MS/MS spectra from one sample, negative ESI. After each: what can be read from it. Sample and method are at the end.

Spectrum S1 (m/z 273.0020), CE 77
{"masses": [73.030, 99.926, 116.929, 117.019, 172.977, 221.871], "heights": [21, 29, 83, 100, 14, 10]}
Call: Not annotated. It comes off at 719 s.

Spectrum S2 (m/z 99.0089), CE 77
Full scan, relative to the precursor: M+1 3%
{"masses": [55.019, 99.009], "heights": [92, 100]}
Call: C4H3O3-; most likely C4H4O3 as [M-H]-. No structure assigned. This scan alone may not settle the call. Confidence 0.88. It comes off at 720 s.
Peak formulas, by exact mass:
- 55.019 C3H3O- (CO2 lost)
- 99.009 C4H3O3- precursor
Chance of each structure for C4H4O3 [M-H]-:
- Succinic anhydride, O=C1CCC(=O)O1, p=0.31
- not listed, p=0.69

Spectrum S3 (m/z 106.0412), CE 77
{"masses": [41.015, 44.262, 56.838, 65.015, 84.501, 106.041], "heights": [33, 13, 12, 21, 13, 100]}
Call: C5H4N3-; most likely C5H5N3 as [M-H]-. No structure assigned. Confidence 0.89. The spectrum may be mixed. It comes off at 722 s.
Peak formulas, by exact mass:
- 65.015 C3HN2- (C2H3N lost)
- 106.041 C5H4N3- precursor
Chance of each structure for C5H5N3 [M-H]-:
- 5-ethynyl-1H-imidazol-2-amine, C#Cc1cnc(N)[nH]1, p=0.10
- CC(CC#N)=NC#N (in silico), p=0.04
- not listed, p=0.86

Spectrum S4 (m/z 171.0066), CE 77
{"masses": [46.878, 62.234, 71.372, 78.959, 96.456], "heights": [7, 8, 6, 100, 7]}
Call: C3H8O6P-; most likely C3H9O6P as [M-H]-. No structure assigned. This scan alone may not settle the call. Confidence 0.92. It comes off at 722 s.
Peak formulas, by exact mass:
- 78.959 O3P- (C3H8O3 lost)
Chance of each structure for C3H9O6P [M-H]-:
- Glycerol 2-phosphate, O=P(O)(O)OC(CO)CO, p=0.30
- 1,1-dihydroxypropan-2-yl dihydrogen phosphate, CC(OP(=O)(O)O)C(O)O, p=0.09
- Glycerol 3-phosphate, O=P(O)(O)OCC(O)CO, p=0.09
- not listed, p=0.52

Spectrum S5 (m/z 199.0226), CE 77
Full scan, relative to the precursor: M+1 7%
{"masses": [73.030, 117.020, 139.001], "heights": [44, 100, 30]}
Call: Tentative composition C6H8NaO6-. Another ion of the same compound would help confirm this. Confidence 0.76. It comes off at 717 s.
Peak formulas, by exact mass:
- 73.030 C3H5O2-
- 117.020 C4H5O4- (C2H3NaO2 lost)
- 139.001 C4H4NaO4- (C2H4O2 lost)

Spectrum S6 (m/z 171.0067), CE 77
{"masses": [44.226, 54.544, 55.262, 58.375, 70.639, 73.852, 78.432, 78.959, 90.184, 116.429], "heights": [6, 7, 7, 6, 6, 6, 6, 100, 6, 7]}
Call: C3H8O6P-; most likely C3H9O6P as [M-H]-. No structure assigned. This scan alone may not settle the call. Confidence 0.89. It comes off at 719 s.
Peak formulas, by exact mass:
- 78.959 O3P- (C3H8O3 lost)
Chance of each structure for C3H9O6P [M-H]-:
- Glycerol 3-phosphate, O=P(O)(O)OCC(O)CO, p=0.48
- Glycerol 2-phosphate, O=P(O)(O)OC(CO)CO, p=0.20
- not listed, p=0.32

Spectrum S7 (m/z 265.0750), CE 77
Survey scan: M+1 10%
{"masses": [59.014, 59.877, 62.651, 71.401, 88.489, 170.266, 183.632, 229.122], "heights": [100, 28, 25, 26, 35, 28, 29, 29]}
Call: Composition C10H17O6S-; not identified further. This scan alone may not settle the call. Much of the strong signal is not assigned to this ion. It comes off at 716 s.

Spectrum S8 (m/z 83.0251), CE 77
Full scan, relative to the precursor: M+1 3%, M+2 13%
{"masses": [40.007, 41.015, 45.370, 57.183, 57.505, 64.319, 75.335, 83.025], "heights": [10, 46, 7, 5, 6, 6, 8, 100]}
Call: C3H3N2O-; most likely C3H4N2O as [M-H]-. No structure assigned. Confidence 0.98. It comes off at 724 s.
Chance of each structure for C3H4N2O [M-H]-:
- N-cyanoacetamide, CC(=O)NC#N, p=0.45
- not listed, p=0.55

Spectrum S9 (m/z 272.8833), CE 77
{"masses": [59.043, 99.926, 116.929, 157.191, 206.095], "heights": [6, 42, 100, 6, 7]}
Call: Reads as inorganic or metal-containing ion. Confidence 0.65. It comes off at 724 s.

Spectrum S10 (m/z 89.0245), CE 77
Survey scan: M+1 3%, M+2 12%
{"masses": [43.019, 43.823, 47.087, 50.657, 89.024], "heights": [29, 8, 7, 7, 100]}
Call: Composition C3H5O3-; not identified further. This scan alone may not settle the call. Confidence 0.98. It comes off at 724 s.
Peak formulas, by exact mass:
- 43.019 C2H3O- (CH2O2 lost)
- 89.024 C3H5O3- precursor

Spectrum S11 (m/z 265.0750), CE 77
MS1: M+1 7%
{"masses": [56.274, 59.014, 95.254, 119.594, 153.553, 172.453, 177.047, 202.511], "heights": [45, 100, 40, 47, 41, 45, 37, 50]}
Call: Composition C10H17O6S-; not identified further. This scan alone may not settle the call. Much of the strong signal is not assigned to this ion. It comes off at 719 s.

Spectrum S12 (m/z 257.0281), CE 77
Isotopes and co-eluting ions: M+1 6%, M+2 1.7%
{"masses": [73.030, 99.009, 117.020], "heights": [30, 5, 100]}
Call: Unassigned. It comes off at 721 s.

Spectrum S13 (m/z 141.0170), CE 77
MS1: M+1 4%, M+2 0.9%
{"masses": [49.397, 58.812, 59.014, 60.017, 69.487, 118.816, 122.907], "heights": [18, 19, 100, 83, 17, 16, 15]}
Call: Tentative composition C4H6NaO4-. Another ion of the same compound would help confirm this. Much of the strong signal is not assigned to this ion. It comes off at 722 s.

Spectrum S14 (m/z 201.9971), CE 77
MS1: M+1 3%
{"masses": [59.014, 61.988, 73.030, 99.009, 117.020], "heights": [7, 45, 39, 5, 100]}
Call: Unknown. It comes off at 720 s.

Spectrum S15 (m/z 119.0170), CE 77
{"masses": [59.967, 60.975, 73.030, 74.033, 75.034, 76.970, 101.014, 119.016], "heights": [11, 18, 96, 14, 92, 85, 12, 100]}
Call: Precursor loses C3H6 to 76.970. The spectrum may be mixed. It comes off at 722 s.

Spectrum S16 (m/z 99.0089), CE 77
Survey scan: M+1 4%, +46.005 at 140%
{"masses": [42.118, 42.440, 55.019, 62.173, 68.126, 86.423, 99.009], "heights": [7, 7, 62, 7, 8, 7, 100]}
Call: C4H3O3-; most likely C4H4O3 as [M-H]-. No structure assigned. This scan alone may not settle the call. Confidence 0.86. It comes off at 724 s.
Peak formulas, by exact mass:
- 55.019 C3H3O- (CO2 lost)
- 99.009 C4H3O3- precursor
Chance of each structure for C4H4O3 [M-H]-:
- Succinic anhydride, O=C1CCC(=O)O1, p=0.31
- not listed, p=0.69

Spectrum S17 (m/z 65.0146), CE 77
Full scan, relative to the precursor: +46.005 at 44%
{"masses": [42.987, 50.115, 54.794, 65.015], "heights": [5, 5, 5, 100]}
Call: Tentative composition C3HN2-. This scan alone may not settle the call. It comes off at 716 s.

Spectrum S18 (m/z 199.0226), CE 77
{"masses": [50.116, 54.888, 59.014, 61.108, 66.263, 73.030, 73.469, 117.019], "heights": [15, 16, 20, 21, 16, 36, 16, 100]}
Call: Tentative composition C6H8NaO6-. Another ion of the same compound would help confirm this. Confidence 0.74. It comes off at 721 s.
Peak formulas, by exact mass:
- 59.014 C2H3O2-
- 73.030 C3H5O2-
- 117.019 C4H5O4- (C2H3NaO2 lost)

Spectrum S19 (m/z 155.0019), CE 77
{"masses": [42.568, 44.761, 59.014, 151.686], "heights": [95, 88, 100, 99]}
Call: Tentative composition C3H7O5S-. This scan alone may not settle the call. Much of the strong signal is not assigned to this ion. It comes off at 722 s.

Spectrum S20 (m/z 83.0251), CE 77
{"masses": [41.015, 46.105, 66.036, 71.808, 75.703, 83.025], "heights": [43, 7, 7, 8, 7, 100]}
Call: C3H3N2O-; most likely C3H4N2O as [M-H]-. No structure assigned. This scan alone may not settle the call. Confidence 0.92. It comes off at 717 s.
Chance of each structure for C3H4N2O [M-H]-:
- N-cyanoacetamide, CC(=O)NC#N, p=0.38
- not listed, p=0.62

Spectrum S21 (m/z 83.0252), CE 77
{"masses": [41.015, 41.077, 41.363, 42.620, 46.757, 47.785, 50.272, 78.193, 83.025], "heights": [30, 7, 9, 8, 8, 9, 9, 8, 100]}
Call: Composition C3H3N2O-; not identified further. This scan alone may not settle the call. It comes off at 721 s.

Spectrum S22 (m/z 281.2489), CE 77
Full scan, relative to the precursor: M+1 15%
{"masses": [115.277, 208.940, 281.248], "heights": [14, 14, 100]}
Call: Composition C18H33O2-; not identified further. This scan alone may not settle the call. It comes off at 723 s.

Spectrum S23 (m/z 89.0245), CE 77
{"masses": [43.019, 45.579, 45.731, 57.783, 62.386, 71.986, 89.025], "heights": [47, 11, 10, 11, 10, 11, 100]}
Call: Composition C3H5O3-; not identified further. This scan alone may not settle the call. It comes off at 720 s.

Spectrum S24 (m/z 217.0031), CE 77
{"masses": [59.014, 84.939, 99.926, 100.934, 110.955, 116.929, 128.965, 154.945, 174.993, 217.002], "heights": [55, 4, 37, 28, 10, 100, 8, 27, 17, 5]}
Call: Not annotated. The spectrum may be mixed. It comes off at 719 s.

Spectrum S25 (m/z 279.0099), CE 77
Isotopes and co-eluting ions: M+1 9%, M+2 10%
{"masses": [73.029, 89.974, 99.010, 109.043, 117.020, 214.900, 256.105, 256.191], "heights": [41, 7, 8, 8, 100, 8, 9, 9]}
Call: Ranked ion formulas (unconfirmed): C9H12O6PS- (score 0.22, explains 57%). It comes off at 721 s.

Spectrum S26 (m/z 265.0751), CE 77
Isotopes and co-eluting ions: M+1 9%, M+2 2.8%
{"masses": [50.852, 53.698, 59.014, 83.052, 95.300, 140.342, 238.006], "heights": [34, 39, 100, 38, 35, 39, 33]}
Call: Tentative composition C10H17O6S-. This scan alone may not settle the call. Much of the strong signal is not assigned to this ion. It comes off at 723 s.

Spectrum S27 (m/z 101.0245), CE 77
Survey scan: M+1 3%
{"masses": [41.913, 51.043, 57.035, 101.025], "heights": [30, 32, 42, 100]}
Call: C4H5O3-; most likely C4H6O3 as [M-H]-. No structure assigned. It comes off at 724 s.

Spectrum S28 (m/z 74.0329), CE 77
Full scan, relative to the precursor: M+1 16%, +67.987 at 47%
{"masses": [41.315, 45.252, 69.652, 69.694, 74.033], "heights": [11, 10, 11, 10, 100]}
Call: Composition C3H5O2-; not identified further. The selected precursor is its M+1 isotope peak. It comes off at 720 s.

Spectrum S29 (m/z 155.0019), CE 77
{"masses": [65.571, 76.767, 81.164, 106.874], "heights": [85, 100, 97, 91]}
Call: Tentative composition C3H7O5S-. This scan alone may not settle the call. Much of the strong signal is not assigned to this ion. It comes off at 719 s.

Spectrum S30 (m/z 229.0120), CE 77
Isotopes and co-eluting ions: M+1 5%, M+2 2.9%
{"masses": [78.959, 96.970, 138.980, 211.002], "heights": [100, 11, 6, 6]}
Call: Tentatively Ribose-5-phosphate, O=CC(O)C(O)C(O)COP(=O)(O)O (C5H11O8P, [M-H]-). Confidence 0.54. It comes off at 724 s.
Peak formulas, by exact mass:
- 78.959 O3P-
- 96.970 H2O4P-
- 138.980 C2H4O5P- (C3H6O3 lost)
- 211.002 C5H8O7P- (H2O lost)
Chance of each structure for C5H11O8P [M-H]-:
- Ribose-5-phosphate, O=CC(O)C(O)C(O)COP(=O)(O)O, p=0.54
- Ribose 5-phosphate, O=P(O)(O)OCC1OC(O)C(O)C1O, p=0.08
- ribose 1-phosphate, O=P(O)(O)OC1OC(CO)C(O)C1O, p=0.06
- not listed, p=0.32

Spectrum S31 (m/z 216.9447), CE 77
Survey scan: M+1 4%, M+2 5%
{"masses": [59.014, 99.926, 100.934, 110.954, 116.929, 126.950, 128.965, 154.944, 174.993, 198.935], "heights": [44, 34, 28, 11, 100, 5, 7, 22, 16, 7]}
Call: Reads as inorganic or metal-containing ion. Confidence 0.80. It comes off at 720 s.

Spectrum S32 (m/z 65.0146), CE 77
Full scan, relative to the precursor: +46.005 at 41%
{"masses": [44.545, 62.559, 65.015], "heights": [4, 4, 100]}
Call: Tentative composition C3HN2-. This scan alone may not settle the call. It comes off at 724 s.

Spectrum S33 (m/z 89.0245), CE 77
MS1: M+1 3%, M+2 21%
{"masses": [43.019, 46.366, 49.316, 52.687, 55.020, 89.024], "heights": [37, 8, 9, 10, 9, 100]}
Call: Composition C3H5O3-; not identified further. This scan alone may not settle the call. Confidence 0.98. It comes off at 717 s.
Peak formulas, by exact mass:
- 43.019 C2H3O- (CH2O2 lost)
- 89.024 C3H5O3- precursor

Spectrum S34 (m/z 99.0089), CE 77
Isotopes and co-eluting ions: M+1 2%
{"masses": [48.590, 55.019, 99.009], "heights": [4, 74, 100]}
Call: C4H3O3-; most likely C4H4O3 as [M-H]-. No structure assigned. This scan alone may not settle the call. Confidence 0.89. It comes off at 717 s.
Peak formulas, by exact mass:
- 55.019 C3H3O- (CO2 lost)
- 99.009 C4H3O3- precursor
Chance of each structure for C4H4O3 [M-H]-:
- Succinic anhydride, O=C1CCC(=O)O1, p=0.14
- 4-oxooxetane-2-carbaldehyde, O=CC1CC(=O)O1, p=0.08
- not listed, p=0.78

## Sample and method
Organism or sample type: Escherichia coli
Mass spectrometer: Thermo Orbitrap Exploris 240
Sample metadata: strain: clinical isolate; dose: 4x MIC; material: bacterial cell pellet; time: 0 h
Study: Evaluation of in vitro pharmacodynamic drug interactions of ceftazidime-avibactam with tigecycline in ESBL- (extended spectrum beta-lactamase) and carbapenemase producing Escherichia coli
